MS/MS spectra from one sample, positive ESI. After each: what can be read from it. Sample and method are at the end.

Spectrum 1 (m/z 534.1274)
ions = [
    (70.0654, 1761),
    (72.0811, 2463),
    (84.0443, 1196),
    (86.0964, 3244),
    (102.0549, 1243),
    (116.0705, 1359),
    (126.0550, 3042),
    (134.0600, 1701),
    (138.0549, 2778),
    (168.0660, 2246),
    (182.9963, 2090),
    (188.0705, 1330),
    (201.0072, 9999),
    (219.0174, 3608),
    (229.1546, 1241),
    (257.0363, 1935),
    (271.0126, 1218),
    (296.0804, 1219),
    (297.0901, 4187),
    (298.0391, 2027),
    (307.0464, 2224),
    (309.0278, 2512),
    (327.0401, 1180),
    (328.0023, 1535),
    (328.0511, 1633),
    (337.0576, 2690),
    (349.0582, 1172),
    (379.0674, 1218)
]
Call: Small ions: 168.0660 C8H10NO3+, 138.0549 C7H8NO2+, 126.0550 C6H8NO2+, 116.0705 C5H10NO2+, 102.0549 C4H8NO2+, 86.0964 C5H12N+, 84.0443 C4H6NO+, 72.0811 C4H10N+, 70.0654 C4H8N+. Possible markers: 86.0964 (leucine or isoleucine immonium), 70.0654 (proline immonium). Elutes at 0.8 min.

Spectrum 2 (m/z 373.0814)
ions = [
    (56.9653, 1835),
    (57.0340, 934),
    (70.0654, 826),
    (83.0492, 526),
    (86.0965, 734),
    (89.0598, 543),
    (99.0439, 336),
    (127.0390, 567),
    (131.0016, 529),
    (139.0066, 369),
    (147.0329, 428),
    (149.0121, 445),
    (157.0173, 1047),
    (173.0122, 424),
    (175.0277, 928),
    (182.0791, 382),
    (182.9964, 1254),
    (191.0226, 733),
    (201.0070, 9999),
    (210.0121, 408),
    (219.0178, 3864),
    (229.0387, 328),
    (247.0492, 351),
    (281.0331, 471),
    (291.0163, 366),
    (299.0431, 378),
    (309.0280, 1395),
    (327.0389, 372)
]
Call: Candidate ion formulas, none certain: C13H17N4O7S+, score 0.41. Small ions: 127.0390 C6H7O3+, 89.0598 C4H9O2+, 86.0965 C5H12N+, 83.0492 C5H7O+, 70.0654 C4H8N+, 57.0340 C3H5O+. Elutes at 0.8 min.

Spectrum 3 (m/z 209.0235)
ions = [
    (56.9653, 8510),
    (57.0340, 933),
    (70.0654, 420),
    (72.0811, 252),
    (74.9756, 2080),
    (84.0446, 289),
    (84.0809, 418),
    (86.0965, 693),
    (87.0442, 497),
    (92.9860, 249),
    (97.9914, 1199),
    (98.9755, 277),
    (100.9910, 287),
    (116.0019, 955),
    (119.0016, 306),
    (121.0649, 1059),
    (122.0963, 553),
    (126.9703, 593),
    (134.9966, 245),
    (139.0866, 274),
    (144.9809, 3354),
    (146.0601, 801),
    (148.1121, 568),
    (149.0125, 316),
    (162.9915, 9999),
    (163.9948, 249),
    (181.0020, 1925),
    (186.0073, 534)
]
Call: Reads as calcium adduct ion (CaC7H9N2O3+). Elutes at 0.7 min.

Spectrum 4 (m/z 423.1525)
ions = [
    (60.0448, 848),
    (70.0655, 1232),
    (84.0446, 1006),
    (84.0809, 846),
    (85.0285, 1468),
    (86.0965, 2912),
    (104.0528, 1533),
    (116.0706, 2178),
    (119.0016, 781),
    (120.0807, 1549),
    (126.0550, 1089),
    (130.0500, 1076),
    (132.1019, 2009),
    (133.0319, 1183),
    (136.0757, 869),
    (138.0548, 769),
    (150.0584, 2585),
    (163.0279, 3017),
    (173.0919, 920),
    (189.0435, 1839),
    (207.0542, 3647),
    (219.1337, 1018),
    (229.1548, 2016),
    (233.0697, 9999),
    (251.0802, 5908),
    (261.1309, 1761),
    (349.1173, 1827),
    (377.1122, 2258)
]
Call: Best ion formula, uncertain: C18H28KN2O7+. This ion alone may not settle the call. Elutes at 0.6 min.
Assigned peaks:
- 60.0448 C2H6NO+
- 70.0655 C4H8N+
- 84.0446 C4H6NO+
- 84.0809 C5H10N+
- 85.0285 C4H5O2+
- 86.0965 C5H12N+
- 116.0706 C5H10NO2+
- 119.0016 C4H4KN2+
- 120.0807 C8H10N+
- 126.0550 C6H8NO2+
- 130.0500 C5H8NO3+
- 132.1019 C6H14NO2+
- 136.0757 C8H10NO+
- 138.0548 C7H8NO2+
- 173.0919 C7H13N2O3+
- 219.1337 C9H19N2O4+
- 229.1548 C11H21N2O3+
- 233.0697 C10H14KN2O2+
- 251.0802 C10H16KN2O3+
- 349.1173 C15H22KN2O5+ loss of C3H6O2
- 377.1122 C16H22KN2O6+ loss of C2H6O

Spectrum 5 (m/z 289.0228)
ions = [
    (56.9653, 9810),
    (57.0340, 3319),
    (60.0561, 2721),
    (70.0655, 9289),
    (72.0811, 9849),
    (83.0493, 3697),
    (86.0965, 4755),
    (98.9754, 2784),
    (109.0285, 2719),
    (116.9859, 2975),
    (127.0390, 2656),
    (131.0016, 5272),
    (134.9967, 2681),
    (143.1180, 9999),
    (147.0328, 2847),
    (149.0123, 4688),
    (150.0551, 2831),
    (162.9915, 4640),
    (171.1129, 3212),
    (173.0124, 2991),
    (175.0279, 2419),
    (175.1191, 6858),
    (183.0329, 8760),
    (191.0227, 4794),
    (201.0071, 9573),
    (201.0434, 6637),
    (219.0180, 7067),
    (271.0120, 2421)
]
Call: Reads as metal adduct ion. Elutes at 0.7 min.

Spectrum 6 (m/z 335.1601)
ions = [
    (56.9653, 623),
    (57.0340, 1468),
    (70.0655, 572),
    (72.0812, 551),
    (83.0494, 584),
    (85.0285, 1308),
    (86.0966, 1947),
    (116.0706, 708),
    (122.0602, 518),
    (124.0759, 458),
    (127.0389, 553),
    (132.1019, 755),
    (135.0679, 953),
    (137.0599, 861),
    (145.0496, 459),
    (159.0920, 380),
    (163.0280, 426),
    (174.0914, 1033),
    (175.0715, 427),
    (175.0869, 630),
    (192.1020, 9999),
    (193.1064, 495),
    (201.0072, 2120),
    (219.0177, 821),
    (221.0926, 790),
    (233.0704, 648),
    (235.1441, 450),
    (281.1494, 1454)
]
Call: Candidate ion formulas, none certain: C17H23N2O5+, score 0.44. Small ions: 132.1019 C6H14NO2+, 127.0389 C6H7O3+, 122.0602 C7H8NO+, 116.0706 C5H10NO2+, 86.0966 C5H12N+, 85.0285 C4H5O2+, 83.0494 C5H7O+, 72.0812 C4H10N+, 70.0655 C4H8N+, 57.0340 C3H5O+. Possible markers: 86.0966 (leucine or isoleucine immonium). Elutes at 0.7 min.

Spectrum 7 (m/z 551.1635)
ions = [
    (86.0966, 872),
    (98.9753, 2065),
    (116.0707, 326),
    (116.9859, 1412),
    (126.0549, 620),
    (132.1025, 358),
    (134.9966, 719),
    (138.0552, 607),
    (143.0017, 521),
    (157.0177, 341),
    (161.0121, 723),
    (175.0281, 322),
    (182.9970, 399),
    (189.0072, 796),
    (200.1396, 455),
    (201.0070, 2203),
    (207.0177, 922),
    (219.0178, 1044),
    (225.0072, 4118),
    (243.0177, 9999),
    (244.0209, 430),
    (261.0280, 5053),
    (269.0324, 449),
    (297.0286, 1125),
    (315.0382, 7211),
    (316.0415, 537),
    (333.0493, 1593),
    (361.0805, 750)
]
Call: Small ions: 138.0552 C7H8NO2+, 126.0549 C6H8NO2+, 86.0966 C5H12N+. Elutes at 0.6 min.

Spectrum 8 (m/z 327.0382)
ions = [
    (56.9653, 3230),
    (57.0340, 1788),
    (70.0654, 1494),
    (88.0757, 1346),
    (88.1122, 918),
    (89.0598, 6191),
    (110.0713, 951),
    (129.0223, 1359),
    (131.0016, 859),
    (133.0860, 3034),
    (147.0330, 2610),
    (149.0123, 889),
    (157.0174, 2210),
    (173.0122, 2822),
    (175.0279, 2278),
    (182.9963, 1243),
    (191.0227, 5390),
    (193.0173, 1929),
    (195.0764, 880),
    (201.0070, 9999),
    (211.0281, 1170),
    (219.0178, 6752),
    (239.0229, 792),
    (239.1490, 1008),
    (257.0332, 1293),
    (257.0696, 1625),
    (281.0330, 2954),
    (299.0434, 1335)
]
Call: Reads as metal adduct ion. Elutes at 0.6 min.

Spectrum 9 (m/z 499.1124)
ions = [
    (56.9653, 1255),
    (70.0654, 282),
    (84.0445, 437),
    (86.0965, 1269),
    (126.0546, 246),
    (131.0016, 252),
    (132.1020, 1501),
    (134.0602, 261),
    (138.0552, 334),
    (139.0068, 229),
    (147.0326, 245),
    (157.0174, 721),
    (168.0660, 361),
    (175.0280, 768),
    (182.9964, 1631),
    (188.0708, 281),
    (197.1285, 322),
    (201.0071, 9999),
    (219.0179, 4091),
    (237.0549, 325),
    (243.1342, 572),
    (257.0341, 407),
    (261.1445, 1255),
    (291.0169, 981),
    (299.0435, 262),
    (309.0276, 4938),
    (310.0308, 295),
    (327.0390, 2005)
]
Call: Small ions: 132.1020 C6H14NO2+, 86.0965 C5H12N+. Elutes at 0.7 min.

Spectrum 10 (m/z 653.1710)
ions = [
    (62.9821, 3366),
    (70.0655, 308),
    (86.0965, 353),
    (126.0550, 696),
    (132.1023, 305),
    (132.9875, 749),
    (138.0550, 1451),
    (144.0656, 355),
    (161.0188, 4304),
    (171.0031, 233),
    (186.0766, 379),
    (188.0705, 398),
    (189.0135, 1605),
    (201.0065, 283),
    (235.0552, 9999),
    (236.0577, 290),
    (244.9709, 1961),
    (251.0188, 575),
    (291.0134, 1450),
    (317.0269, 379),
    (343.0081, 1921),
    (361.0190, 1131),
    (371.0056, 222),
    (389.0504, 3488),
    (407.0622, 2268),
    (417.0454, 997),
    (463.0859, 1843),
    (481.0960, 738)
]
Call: Small ions: 138.0550 C7H8NO2+, 126.0550 C6H8NO2+. Elutes at 0.8 min.

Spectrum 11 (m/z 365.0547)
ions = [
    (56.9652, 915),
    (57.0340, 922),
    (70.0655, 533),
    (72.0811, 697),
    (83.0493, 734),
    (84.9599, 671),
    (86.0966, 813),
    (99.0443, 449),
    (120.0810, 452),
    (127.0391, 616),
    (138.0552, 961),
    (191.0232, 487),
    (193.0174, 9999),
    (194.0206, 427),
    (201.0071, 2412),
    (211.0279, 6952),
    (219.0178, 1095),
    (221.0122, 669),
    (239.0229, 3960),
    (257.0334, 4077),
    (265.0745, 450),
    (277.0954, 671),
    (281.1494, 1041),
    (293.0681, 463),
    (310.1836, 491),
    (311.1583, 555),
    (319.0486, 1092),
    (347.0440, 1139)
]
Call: Reads as metal adduct ion. Elutes at 0.7 min.

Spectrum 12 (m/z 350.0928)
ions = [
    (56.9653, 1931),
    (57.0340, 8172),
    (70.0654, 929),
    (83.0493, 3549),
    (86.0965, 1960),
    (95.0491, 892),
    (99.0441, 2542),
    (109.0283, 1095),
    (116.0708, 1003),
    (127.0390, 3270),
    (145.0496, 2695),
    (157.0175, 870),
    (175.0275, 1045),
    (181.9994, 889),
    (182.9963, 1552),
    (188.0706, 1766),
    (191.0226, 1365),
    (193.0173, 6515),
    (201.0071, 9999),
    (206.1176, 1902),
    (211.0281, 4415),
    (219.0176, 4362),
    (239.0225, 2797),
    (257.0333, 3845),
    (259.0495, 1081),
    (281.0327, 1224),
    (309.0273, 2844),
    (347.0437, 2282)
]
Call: Small ions: 127.0390 C6H7O3+, 116.0708 C5H10NO2+, 109.0283 C6H5O2+, 99.0441 C5H7O2+, 95.0491 C6H7O+, 86.0965 C5H12N+, 83.0493 C5H7O+, 70.0654 C4H8N+, 57.0340 C3H5O+. Possible markers: 86.0965 (leucine or isoleucine immonium). Elutes at 0.8 min.

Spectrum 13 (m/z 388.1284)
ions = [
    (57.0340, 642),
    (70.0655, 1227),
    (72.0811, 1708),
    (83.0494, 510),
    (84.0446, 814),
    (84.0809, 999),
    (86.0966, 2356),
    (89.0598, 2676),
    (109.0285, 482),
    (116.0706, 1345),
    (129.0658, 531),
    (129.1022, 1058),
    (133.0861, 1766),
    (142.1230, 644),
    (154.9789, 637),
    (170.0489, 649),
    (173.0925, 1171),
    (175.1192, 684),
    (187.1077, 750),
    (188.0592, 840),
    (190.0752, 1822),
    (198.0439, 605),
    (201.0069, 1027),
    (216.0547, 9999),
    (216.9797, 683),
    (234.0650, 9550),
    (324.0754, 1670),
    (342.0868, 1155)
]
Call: Neutral losses: C2H6O to 342.0868. Small ions: 142.1230 C8H16NO+, 129.1022 C6H13N2O+, 129.0658 C5H9N2O2+, 116.0706 C5H10NO2+, 89.0598 C4H9O2+, 86.0966 C5H12N+, 84.0809 C5H10N+, 84.0446 C4H6NO+, 83.0494 C5H7O+, 72.0811 C4H10N+, 70.0655 C4H8N+, 57.0340 C3H5O+. Possible markers: 89.0598 (polyethylene glycol unit), 86.0966 (leucine or isoleucine immonium). Elutes at 0.7 min.

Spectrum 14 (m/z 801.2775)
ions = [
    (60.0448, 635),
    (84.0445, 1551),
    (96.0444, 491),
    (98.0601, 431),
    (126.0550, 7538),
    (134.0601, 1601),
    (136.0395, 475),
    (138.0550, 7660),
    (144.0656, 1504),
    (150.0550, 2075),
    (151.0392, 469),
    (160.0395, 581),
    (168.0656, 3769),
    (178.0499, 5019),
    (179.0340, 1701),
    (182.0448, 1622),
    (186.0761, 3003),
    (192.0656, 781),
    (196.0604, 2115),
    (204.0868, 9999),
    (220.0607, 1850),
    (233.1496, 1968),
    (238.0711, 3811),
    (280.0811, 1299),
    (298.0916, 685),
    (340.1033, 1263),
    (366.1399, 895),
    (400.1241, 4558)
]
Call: Small ions: 168.0656 C8H10NO3+, 144.0656 C6H10NO3+, 138.0550 C7H8NO2+, 126.0550 C6H8NO2+, 84.0445 C4H6NO+, 60.0448 C2H6NO+. Possible markers: 84.0445 (glutamate or glutamine fragment). Elutes at 0.7 min.

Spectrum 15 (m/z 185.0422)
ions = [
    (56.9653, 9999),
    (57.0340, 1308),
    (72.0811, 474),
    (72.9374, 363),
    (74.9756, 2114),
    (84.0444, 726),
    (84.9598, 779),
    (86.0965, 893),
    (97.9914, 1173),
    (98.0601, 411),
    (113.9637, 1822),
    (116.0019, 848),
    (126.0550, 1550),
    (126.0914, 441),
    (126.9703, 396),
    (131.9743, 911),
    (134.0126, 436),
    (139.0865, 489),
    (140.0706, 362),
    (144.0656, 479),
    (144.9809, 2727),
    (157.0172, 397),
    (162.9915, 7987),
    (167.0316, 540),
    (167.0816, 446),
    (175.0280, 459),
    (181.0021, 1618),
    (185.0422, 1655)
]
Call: The ion is C6H10NaO5+. This ion alone may not settle the call. Some main peaks are unassigned, so the spectrum may be mixed. Elutes at 0.8 min.

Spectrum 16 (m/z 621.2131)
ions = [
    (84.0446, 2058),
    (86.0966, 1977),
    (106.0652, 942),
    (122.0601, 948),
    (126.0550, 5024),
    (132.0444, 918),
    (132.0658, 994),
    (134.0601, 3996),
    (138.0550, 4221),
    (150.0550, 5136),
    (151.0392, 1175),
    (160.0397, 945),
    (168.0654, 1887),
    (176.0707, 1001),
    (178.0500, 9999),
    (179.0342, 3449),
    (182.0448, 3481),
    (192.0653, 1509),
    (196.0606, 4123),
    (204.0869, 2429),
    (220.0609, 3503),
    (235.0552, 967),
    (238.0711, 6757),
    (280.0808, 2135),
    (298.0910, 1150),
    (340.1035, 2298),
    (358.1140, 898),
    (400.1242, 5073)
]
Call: Candidate ion formulas, none certain: C25H37N2O16+, score 0.83. Assuming C25H37N2O16+: peaks explained: 400.1242 C17H22NO10+, 358.1140 C15H20NO9+, 340.1035 C15H18NO8+, 298.0910 C13H16NO7+, 280.0808 C13H14NO6+, 238.0711 C11H12NO5+, 220.0609 C11H10NO4+, 204.0869 C8H14NO5+, 196.0606 C9H10NO4+, 192.0653 C10H10NO3+, 182.0448 C8H8NO4+, 179.0342 C9H7O4+, 178.0500 C9H8NO3+, 176.0707 C10H10NO2+, 168.0654 C8H10NO3+, 160.0397 C9H6NO2+, 151.0392 C8H7O3+, 150.0550 C8H8NO2+, 138.0550 C7H8NO2+, 134.0601 C8H8NO+, 132.0658 C5H10NO3+, 132.0444 C8H6NO+, 126.0550 C6H8NO2+, 122.0601 C7H8NO+, 106.0652 C7H8N+, 86.0966 C5H12N+, 84.0446 C4H6NO+. Elutes at 0.8 min.

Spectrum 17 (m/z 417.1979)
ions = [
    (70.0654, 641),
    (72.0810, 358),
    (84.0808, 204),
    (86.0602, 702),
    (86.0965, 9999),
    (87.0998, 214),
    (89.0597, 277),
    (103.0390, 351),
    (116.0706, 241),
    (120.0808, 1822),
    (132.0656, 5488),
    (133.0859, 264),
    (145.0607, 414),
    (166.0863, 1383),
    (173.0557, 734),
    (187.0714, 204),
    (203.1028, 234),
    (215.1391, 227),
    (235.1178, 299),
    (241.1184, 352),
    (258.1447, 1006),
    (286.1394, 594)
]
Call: Likely formula C17H28N4O8 ([M+H]+, ion C17H29N4O8+). Elutes at 0.5 min.
Assigned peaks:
- 70.0654 C4H8N+
- 86.0602 C4H8NO+
- 86.0965 C5H12N+
- 120.0808 C8H10N+
- 132.0656 C5H10NO3+
- 145.0607 C5H9N2O3+
- 166.0863 C9H12NO2+
- 173.0557 C6H9N2O4+
- 258.1447 C11H20N3O4+
- 286.1394 C12H20N3O5+

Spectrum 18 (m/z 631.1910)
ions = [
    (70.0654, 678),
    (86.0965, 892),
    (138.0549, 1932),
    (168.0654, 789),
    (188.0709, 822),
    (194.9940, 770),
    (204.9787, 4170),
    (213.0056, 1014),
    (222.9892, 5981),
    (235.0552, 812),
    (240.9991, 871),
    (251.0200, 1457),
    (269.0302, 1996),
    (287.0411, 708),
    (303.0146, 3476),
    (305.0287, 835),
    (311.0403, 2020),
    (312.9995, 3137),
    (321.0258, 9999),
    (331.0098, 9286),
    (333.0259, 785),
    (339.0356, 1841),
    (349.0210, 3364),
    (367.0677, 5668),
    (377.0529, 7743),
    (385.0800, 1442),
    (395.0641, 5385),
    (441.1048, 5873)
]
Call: Small ions: 168.0654 C8H10NO3+, 138.0549 C7H8NO2+, 86.0965 C5H12N+, 70.0654 C4H8N+. Elutes at 0.7 min.

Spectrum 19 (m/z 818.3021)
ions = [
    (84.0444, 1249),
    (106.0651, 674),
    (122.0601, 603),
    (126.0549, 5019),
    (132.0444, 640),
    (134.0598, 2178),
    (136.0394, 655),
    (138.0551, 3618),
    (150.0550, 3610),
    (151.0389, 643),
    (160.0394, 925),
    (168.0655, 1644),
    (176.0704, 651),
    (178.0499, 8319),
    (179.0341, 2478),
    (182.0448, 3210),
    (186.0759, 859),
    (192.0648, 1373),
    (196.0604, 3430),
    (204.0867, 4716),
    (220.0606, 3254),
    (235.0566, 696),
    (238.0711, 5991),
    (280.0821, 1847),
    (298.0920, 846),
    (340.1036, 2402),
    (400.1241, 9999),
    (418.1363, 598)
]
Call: Small ions: 168.0655 C8H10NO3+, 138.0551 C7H8NO2+, 126.0549 C6H8NO2+, 122.0601 C7H8NO+, 106.0651 C7H8N+, 84.0444 C4H6NO+. Elutes at 0.7 min.

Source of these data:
Organism or sample type: Homo sapiens
Acquired on: Q Exactive
Study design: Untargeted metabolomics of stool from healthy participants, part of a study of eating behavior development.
Extract: ethanol-water (9:1)
Method: C18 RP-UHPLC, Q Exactive, positive mode
Material: stool
Clinical group: healthy
Project: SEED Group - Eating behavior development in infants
